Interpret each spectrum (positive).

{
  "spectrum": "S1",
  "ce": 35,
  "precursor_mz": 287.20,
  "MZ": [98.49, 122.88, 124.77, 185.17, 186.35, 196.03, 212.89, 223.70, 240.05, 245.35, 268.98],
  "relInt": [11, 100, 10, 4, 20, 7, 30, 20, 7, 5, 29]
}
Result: Ion formula probably C19H27O2+. This spectrum alone may not be enough to confirm it. Retention 331 s.

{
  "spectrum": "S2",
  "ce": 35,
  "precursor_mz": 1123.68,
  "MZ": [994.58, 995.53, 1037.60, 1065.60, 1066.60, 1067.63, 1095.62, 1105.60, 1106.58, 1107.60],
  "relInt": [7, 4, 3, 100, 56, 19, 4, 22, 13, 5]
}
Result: Ion formula probably C60H92N8NaO11+. This spectrum alone may not be enough to confirm it. Retention 1016 s.
Chance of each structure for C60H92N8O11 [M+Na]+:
Aureobasidin A, CCC(C)C1NC(=O)C2CCCN2C(=O)C(Cc2ccccc2)N(C)C(=O)C(Cc2ccccc2)NC(=O)C(C(C)C)N(C)C(=O)C(C(C)CC)OC(=O)C(C(C)(C)O)N(C)C(=O)C(CC(C)C)NC(=O)C(C(C)C)N(C)C1=O, p=46%
not listed, p=54%

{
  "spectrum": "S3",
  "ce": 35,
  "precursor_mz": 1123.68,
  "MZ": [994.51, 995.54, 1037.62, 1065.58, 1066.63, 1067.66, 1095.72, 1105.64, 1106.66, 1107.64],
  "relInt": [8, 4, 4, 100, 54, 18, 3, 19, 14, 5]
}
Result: Ion formula probably C60H92N8NaO11+. This spectrum alone may not be enough to confirm it. Retention 713 s.

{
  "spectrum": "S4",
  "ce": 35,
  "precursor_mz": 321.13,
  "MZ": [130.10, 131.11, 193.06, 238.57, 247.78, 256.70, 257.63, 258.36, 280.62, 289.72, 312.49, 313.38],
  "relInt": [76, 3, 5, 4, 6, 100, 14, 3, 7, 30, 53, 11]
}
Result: Ion formula probably C17H21O6+. This spectrum alone may not be enough to confirm it. Retention 891 s.

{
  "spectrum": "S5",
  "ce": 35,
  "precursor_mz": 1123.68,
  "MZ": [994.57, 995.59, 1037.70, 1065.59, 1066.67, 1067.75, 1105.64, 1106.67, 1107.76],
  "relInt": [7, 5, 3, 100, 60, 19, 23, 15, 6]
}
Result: Ion formula probably C60H92N8NaO11+. This spectrum alone may not be enough to confirm it. Retention 719 s.

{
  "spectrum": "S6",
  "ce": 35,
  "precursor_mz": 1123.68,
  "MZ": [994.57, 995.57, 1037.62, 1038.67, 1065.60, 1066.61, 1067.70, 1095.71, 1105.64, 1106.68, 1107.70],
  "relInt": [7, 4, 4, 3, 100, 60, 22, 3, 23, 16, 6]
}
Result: Ion formula probably C60H92N8NaO11+. This spectrum alone may not be enough to confirm it. Retention 801 s.
Chance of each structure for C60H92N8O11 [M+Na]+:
Aureobasidin A, CCC(C)C1NC(=O)C2CCCN2C(=O)C(Cc2ccccc2)N(C)C(=O)C(Cc2ccccc2)NC(=O)C(C(C)C)N(C)C(=O)C(C(C)CC)OC(=O)C(C(C)(C)O)N(C)C(=O)C(CC(C)C)NC(=O)C(C(C)C)N(C)C1=O, p=46%
not listed, p=54%

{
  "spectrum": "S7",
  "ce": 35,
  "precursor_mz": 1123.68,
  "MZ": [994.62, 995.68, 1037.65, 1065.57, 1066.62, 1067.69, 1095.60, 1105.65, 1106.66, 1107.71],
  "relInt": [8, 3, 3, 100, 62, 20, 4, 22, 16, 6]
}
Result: Ion formula probably C60H92N8NaO11+. This spectrum alone may not be enough to confirm it. Retention 954 s.

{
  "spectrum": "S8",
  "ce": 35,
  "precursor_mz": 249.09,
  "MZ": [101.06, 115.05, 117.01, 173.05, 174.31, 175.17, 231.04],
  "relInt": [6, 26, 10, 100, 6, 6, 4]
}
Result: Ion formula probably C9H17N2O4S+. This spectrum alone may not be enough to confirm it. Retention 543 s.

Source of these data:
Organism listed for the study: Lotus japonicus
Instrument: LTQ-FT (Thermo Fisher Scientific)
This injection: ecotype: MG-20; organism: Lotus japonicus; tissue: flower
Data set: Metabolic profiling of flavonoids in Lotus japonicus
